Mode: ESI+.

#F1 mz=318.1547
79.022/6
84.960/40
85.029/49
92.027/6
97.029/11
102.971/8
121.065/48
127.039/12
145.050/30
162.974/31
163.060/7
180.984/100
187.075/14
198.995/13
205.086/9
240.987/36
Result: Ion formula C14H24NO7+; adduct and structure open.

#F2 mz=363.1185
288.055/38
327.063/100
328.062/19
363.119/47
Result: Ion formula probably C17H19N2O7+. A better scan would help confirm this. Much of the strong signal is not assigned to this ion.

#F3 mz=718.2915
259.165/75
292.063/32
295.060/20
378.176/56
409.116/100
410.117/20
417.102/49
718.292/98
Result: Ion formula C32H48NO17+; adduct and structure open. A better scan would help confirm this.

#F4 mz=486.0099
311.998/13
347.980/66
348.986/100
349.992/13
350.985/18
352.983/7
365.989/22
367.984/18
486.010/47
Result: Likely inorganic or metal-containing ion. (p = 0.65).

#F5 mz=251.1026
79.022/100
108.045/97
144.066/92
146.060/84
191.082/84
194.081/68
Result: Ion formula probably C12H15N2O4+. (p = 0.74).
Peak formulas, by exact mass: m/z 108.045 C6H6NO+ loss of C6H9NO3 | m/z 144.066 C6H10NO3+ loss of C6H5NO | m/z 146.060 C9H8NO+ loss of C3H7NO3 | m/z 191.082 C10H11N2O2+ loss of C2H4O2 | m/z 194.081 C10H12NO3+ loss of C2H3NO

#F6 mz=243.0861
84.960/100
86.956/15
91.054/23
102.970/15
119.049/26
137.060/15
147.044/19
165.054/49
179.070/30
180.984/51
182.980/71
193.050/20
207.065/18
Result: Ion formula probably C11H15O6+. The call may need more than this one scan. Much of the strong signal is not assigned to this ion.

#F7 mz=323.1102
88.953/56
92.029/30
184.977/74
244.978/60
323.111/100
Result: Ion formula C14H20NaO7+; adduct and structure open. Another ion of the same compound would help confirm this. Much of the strong signal is not assigned to this ion.

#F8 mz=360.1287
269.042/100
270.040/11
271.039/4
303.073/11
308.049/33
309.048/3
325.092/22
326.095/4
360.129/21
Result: Ion formula C15H22NO9+; adduct and structure open. Another ion of the same compound would help confirm this. Much of the strong signal is not assigned to this ion.

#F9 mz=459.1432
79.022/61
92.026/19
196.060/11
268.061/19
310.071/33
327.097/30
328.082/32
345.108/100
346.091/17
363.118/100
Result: Ranked ion formulas (unconfirmed): C19H27N2O9S+ (100% of fragment height). If right, neutral C19H26N2O9S, [M+H]+. If C19H27N2O9S+: main product ions: 363.118 C17H19N2O7+, 346.091 C17H16NO7+, 345.108 C17H17N2O6+, 328.082 C17H14NO6+, 327.097 C17H15N2O5+, 310.071 C17H12NO5+, 196.060 C9H10NO4+, 79.022 C2H7OS+.

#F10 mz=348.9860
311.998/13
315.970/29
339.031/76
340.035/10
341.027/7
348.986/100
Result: Likely inorganic or metal-containing ion. A better scan would help confirm this. (p = 0.78).

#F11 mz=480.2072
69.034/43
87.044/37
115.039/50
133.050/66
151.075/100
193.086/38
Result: Tentatively COc1cc(CCOC2OC(COC3OCC(O)(CO)C3O)C(O)C(O)C2O)ccc1O or a related isomer (C20H30O12, [M+NH4]+). (p = 0.51).
Peak formulas, by exact mass: m/z 69.034 C4H5O+ | m/z 87.044 C4H7O2+ | m/z 115.039 C5H7O3+ | m/z 133.050 C5H9O4+ | m/z 151.075 C9H11O2+ | m/z 193.086 C11H13O3+
Possible structures for C20H30O12 [M+NH4]+ (probability): 0.13 COc1cc(CCOC2OC(COC3OCC(O)(CO)C3O)C(O)C(O)C2O)ccc1O | 0.05 COc1cc(CCO)ccc1OC1OC(COC2OCC(O)(CO)C2O)C(O)C(O)C1O | 0.82 none of these

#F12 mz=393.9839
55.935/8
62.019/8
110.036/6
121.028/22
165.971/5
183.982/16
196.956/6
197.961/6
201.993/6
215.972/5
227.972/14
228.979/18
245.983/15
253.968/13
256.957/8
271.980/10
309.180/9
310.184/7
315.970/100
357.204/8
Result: Likely inorganic or metal-containing ion. (p = 0.80).

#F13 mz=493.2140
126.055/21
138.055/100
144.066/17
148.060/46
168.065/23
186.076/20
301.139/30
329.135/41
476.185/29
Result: Likely (anNAM)-Ae, CC(=O)NC1C2OCC(O2)C(O)C1OC(C)C(=O)NC(C)C(=O)NC(CCC(=O)O)C(=O)O or a close isomer (C19H29N3O11, [M+NH4]+). Class: Carboxylic acids and derivatives. (p = 0.82).
Peak formulas, by exact mass: m/z 126.055 C6H8NO2+ | m/z 138.055 C7H8NO2+ | m/z 144.066 C6H10NO3+ | m/z 148.060 C5H10NO4+ | m/z 168.065 C8H10NO3+ | m/z 186.076 C8H12NO4+ | m/z 301.139 C13H21N2O6+ loss of C6H12N2O5 | m/z 329.135 C14H21N2O7+ loss of C5H12N2O4
Possible structures (probability): 0.82 (anNAM)-Ae, CC(=O)NC1C2OCC(O2)C(O)C1OC(C)C(=O)NC(C)C(=O)NC(CCC(=O)O)C(=O)O as [M+NH4]+ | 0.03 (NAM)-Aq, CC(=O)NC1C(O)OC(CO)C(O)C1OC(C)C(=O)NC(C)C(=O)NC(CCC(=O)O)C(N)=O as [M+H]+ | 0.15 none of these

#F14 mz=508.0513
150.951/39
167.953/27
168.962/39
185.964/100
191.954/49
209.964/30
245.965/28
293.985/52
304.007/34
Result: Likely inorganic or metal-containing ion. (p = 0.65).

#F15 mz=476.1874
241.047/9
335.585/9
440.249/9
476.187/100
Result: Ion formula C19H30N3O11+; adduct and structure open. A better scan would help confirm this.

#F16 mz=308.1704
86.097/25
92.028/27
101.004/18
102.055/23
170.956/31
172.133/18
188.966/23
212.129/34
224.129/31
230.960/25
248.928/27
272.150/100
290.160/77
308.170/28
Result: Neutral losses: H2O to 290.160, 2 H2O to 272.150. Ranked ion formulas (unconfirmed): C13H26NO7+ (60% of fragment height). If right, neutral C13H25NO7, [M+H]+. If C13H26NO7+: fragments: 290.160 C13H24NO6+, 272.150 C13H22NO5+, 224.129 C12H18NO3+, 212.129 C11H18NO3+, 172.133 C9H18NO2+, 102.055 C4H8NO2+, 86.097 C5H12N+.

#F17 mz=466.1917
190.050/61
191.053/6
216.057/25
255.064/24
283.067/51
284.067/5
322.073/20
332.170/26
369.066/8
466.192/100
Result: Ion formula C19H32NO12+; adduct and structure open. A better scan would help confirm this. (p = 0.98).
Peak formulas, by exact mass: m/z 190.050 C10H8NO3+ | m/z 283.067 C9H15O10+ loss of C10H17NO2 | m/z 332.170 C15H26NO7+ loss of C4H6O5 | m/z 466.192 precursor

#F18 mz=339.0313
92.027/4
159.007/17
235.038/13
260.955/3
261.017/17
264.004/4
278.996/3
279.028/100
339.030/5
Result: Ranked ion formulas (unconfirmed): C10H15N2O7S2+ (81% of fragment height); C13H12ClN4O3S+ (88% of fragment height).

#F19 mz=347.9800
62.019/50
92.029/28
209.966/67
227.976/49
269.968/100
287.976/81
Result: Likely inorganic or metal-containing ion. (p = 0.80).

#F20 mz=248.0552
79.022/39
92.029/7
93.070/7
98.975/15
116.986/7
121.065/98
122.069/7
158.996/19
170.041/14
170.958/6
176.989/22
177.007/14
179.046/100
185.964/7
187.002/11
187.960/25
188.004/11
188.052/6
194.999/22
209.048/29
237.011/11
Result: Fragments with one fitting formula: 121.065 C8H9O+.

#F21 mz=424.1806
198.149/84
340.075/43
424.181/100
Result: Ion formula C17H30NO11+; adduct and structure open. Class: Prenol lipids. A better scan would help confirm this. (p = 0.98).
Peak formulas, by exact mass: m/z 198.149 C11H20NO2+ | m/z 424.181 precursor

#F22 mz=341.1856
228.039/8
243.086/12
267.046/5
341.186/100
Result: Ion formula C20H25N2O3+; adduct and structure open. A better scan would help confirm this.
